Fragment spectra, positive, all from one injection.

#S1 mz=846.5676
Main peaks (20-100%): 184.074 [C12H10NO+], 846.566 [C48H81NO9P+ (precursor)]. Other peaks (0-20%): 86.099, 104.106 [C5H14NO+], 530.352, 562.341, 767.483, 793.703, 828.590, 829.613.
What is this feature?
Likely the lipid PC 40:8;O (C48H80NO9P, [M+H]+). A better scan would help confirm this. Elutes at 5.8 min.

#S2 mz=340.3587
Main peaks (20-100%): 88.075 [C4H10NO+], 100.075 [C5H10NO+], 340.356 [C22H46NO+ (precursor)]. Other peaks (0-20%): 69.071 [C5H9+], 71.085 [C5H11+], 74.059, 97.062, 158.153 [C9H20NO+], 255.176, 256.269.
Best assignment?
Tentative composition C22H46NO+. Elutes at 5.8 min.
Chance of each structure for C22H45NO [M+H]+: Docosanamide, CCCCCCCCCCCCCCCCCCCCCC(N)=O 0.39 | other 0.61

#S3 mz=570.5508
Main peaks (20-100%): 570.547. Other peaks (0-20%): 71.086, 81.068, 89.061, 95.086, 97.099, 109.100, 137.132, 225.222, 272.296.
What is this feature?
Low-mass fragments fit 137.132 C10H17+, 109.100 C8H13+, 95.086 C7H11+, 71.086 C5H11+. No confident formula. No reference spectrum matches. Elutes at 5.8 min.

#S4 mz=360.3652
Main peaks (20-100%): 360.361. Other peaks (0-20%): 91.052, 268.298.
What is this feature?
Composition C25H46N+; not identified further. A better scan would help confirm this. Elutes at 5.8 min.

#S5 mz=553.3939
Main peaks (20-100%): 313.181 [C17H29O3S+], 553.391 [C30H58NaO5S+ (precursor)]. Other peaks (0-20%): 95.084, 240.244, 264.203, 314.185.
Best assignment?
Ion C30H58NaO5S+, likely [M+Na]+ of C30H58O5S; structure open. Elutes at 5.8 min.
Chance of each structure for C30H58O5S [M+Na]+: Didodecyl 3,3'-sulphinylbispropionate, CCCCCCCCCCCCOC(=O)CC[S+]([O-])CCC(=O)OCCCCCCCCCCCC 0.37 | other 0.63

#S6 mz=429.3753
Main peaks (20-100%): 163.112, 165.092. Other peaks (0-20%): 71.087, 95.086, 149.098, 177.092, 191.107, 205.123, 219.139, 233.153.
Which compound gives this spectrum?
Composition C29H49O2+; not identified further. A better scan would help confirm this. Elutes at 5.9 min.

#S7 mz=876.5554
Main peaks (20-100%): 693.487 [C47H65O4+], 817.478 [C47H71NaO8P+ (C3H9N lost)], 876.552 [C50H80NNaO8P+ (precursor)]. Other peaks (0-20%): 86.096 [C5H12N+], 151.069, 184.073, 513.236 [C27H39NaO6P+], 802.576, 818.480, 858.603.
Annotation?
Tentative composition C50H80NNaO8P+. A better scan would help confirm this. Elutes at 5.9 min.

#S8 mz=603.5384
Main peaks (20-100%): 95.085 [C7H11+], 603.534 [C39H71O4+ (precursor)]. Other peaks (0-20%): 67.055 [C5H7+], 69.070 [C5H9+], 81.070 [C6H9+], 83.084, 109.101 [C8H13+], 135.117 [C10H15+], 151.147 [C11H19+], 265.253.
Annotation?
Ion C39H71O4+, likely [M+H-H2O]+ of C39H72O5; structure open. Class: Glycerolipids. Elutes at 5.9 min.

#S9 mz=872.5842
Main peaks (20-100%): 184.072 [C9H12O4+•], 872.580 [C50H83NO9P+ (precursor)]. Other peaks (0-20%): 207.998, 612.508 [C36H71NO4P+], 706.456, 790.526, 842.568 [C49H81NO8P+ (CH2O lost)].
Annotation?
Tentative composition C50H83NO9P+. Elutes at 6.0 min.

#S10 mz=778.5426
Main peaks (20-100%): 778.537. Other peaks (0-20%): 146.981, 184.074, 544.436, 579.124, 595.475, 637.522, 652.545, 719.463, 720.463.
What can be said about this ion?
Composition C42H78NNaO8P+; not identified further. A better scan would help confirm this. Elutes at 6.0 min.

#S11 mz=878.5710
Main peaks (20-100%): 695.497, 819.491 [C47H73NaO8P+ (C3H9N lost)], 878.565 [C50H82NNaO8P+ (precursor)]. Other peaks (0-20%): 86.099, 146.983 [C4H4O4P+], 184.075 [C12H10NO+], 696.497, 720.462, 820.302, 820.495.
Which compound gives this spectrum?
Tentative composition C50H82NNaO8P+. Elutes at 6.0 min.

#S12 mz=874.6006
Main peaks (20-100%): 184.072 [C5H15NO4P+], 874.595 [C50H85NO9P+ (precursor)]. Other peaks (0-20%): 124.997, 691.541, 853.551.
Best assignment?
Likely the lipid PC 42:8;O (C50H84NO9P, [M+H]+). A better scan would help confirm this. Elutes at 6.1 min.

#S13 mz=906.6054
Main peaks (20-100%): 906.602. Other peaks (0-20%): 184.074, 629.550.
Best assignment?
Tentative composition C47H87NO13P+. What was isolated is the M+2 isotope of that ion. Elutes at 6.1 min.

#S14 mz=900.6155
Main peaks (20-100%): 184.074 [C5H15NO4P+], 900.612 [C52H87NO9P+ (precursor)]. Other peaks (0-20%): 86.096, 125.000.
Which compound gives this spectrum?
Tentative composition C52H87NO9P+. Elutes at 6.2 min.

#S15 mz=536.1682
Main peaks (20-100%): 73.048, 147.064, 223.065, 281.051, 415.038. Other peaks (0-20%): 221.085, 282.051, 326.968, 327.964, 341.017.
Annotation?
Likely siloxane background ion. Elutes at 6.2 min.

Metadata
Instrument: 6560 Q-TOF LC/MS
Study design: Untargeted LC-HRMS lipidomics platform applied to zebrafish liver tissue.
Run type: pooled QC
Study: Lipidomics of zebrafish liver tissues
